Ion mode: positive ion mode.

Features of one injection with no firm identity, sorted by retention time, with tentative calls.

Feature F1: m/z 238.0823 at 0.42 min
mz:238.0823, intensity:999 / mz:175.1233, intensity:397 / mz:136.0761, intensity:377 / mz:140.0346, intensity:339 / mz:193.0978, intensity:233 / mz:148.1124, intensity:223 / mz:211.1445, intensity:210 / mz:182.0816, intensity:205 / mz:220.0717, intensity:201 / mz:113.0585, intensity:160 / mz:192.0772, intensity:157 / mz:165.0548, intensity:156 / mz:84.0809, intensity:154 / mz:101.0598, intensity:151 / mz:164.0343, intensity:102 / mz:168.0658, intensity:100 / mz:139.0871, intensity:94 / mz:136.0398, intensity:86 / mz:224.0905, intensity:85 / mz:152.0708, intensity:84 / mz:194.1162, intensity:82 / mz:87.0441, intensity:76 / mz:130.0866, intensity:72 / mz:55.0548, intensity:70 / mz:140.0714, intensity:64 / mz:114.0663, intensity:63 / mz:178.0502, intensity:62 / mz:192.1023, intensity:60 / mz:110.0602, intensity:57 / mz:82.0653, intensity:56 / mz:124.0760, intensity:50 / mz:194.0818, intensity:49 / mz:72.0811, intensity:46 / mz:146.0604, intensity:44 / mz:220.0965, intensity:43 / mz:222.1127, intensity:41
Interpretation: Ion formula C10H12N3O4+; adduct and structure open. (p = 0.98).
Fragment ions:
  m/z 55.0548 C4H7+
  m/z 82.0653 C5H8N+
  m/z 87.0441 C4H7O2+
  m/z 101.0598 C5H9O2+
  m/z 110.0602 C6H8NO+
  m/z 114.0663 C4H8N3O+
  m/z 124.0760 C7H10NO+
  m/z 136.0398 C7H6NO2+
  m/z 136.0761 C8H10NO+
  m/z 139.0871 C7H11N2O+ (C3HNO3 lost)
  m/z 140.0346 C6H6NO3+ (C4H6N2O lost)
  m/z 140.0714 C7H10NO2+ (C3H2N2O2 lost)
  m/z 146.0604 C9H8NO+ (CH4N2O3 lost)
  m/z 152.0708 C8H10NO2+ (C2H2N2O2 lost)
  m/z 164.0343 C8H6NO3+ (C2H6N2O lost)
  m/z 165.0548 C9H9O3+ (CH3N3O lost)
  m/z 168.0658 C8H10NO3+ (C2H2N2O lost)
  m/z 178.0502 C9H8NO3+ (CH4N2O lost)
  m/z 182.0816 C9H12NO3+ (CN2O lost)
  m/z 192.0772 C9H10N3O2+ (CH2O2 lost)
  m/z 220.0717 C10H10N3O3+ (H2O lost)
  m/z 238.0823 C10H12N3O4+ (precursor)

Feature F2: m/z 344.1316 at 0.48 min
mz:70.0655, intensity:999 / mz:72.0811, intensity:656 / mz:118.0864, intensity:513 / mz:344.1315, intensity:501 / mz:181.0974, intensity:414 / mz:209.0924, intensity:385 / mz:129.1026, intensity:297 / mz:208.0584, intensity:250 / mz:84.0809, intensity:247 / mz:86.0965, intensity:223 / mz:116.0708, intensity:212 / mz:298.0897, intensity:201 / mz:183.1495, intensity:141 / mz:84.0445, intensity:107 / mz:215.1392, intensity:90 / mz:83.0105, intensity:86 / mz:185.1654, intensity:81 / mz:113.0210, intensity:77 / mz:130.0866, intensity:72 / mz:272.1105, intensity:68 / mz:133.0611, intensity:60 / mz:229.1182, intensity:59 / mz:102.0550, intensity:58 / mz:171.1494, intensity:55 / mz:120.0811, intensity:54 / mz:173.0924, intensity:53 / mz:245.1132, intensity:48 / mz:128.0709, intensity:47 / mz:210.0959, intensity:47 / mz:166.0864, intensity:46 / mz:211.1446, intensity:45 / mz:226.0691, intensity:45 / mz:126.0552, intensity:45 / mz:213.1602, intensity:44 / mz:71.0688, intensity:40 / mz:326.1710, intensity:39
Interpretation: Best ion formula, uncertain: C13H23NNaO8+. Another ion of the same compound would help confirm this. (p = 0.72).
Fragment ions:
  m/z 70.0655 C4H8N+
  m/z 72.0811 C4H10N+
  m/z 83.0105 C2H4NaO2+
  m/z 84.0445 C4H6NO+
  m/z 84.0809 C5H10N+
  m/z 86.0965 C5H12N+
  m/z 102.0550 C4H8NO2+
  m/z 113.0210 C3H6NaO3+
  m/z 116.0708 C5H10NO2+
  m/z 118.0864 C5H12NO2+
  m/z 120.0811 C8H10N+
  m/z 126.0552 C6H8NO2+
  m/z 128.0709 C6H10NO2+
  m/z 130.0866 C6H12NO2+
  m/z 166.0864 C9H12NO2+
  m/z 208.0584 C8H11NNaO4+
  m/z 226.0691 C8H13NNaO5+
  m/z 272.1105 C10H19NNaO6+ (C3H4O2 lost)
  m/z 298.0897 C11H17NNaO7+ (C2H6O lost)
  m/z 344.1315 C13H23NNaO8+ (precursor)

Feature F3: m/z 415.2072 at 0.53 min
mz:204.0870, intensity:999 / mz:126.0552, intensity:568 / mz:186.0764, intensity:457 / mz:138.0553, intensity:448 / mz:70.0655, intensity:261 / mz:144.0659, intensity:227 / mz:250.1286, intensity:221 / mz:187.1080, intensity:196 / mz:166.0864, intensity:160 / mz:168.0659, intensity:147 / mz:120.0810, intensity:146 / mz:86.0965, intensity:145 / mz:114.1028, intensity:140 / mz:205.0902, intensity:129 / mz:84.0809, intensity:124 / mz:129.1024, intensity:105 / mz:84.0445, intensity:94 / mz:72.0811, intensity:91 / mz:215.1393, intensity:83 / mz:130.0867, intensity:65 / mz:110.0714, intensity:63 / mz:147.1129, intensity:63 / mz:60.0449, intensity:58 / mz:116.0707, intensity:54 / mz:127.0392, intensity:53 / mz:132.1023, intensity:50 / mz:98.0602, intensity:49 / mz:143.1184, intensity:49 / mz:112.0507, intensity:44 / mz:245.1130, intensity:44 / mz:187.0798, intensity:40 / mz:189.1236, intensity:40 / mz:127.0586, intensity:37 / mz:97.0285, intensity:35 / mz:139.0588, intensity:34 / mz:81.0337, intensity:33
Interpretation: Tentative formulas, best first: C19H31N2O8+ (score 0.52, explains 92%). Under C19H31N2O8+: assigned ions: 250.1286 C10H20NO6+, 245.1130 C10H17N2O5+, 215.1393 C10H19N2O3+, 204.0870 C8H14NO5+, 187.1080 C8H15N2O3+, 186.0764 C8H12NO4+, 168.0659 C8H10NO3+, 166.0864 C9H12NO2+, 147.1129 C6H15N2O2+, 144.0659 C6H10NO3+, 143.1184 C7H15N2O+, 138.0553 C7H8NO2+, 132.1023 C6H14NO2+, 130.0867 C6H12NO2+, 129.1024 C6H13N2O+, 127.0392 C6H7O3+, 126.0552 C6H8NO2+, 120.0810 C8H10N+, 116.0707 C5H10NO2+, 98.0602 C5H8NO+, 86.0965 C5H12N+, 84.0809 C5H10N+, 84.0445 C4H6NO+, 72.0811 C4H10N+, 70.0655 C4H8N+, 60.0449 C2H6NO+.
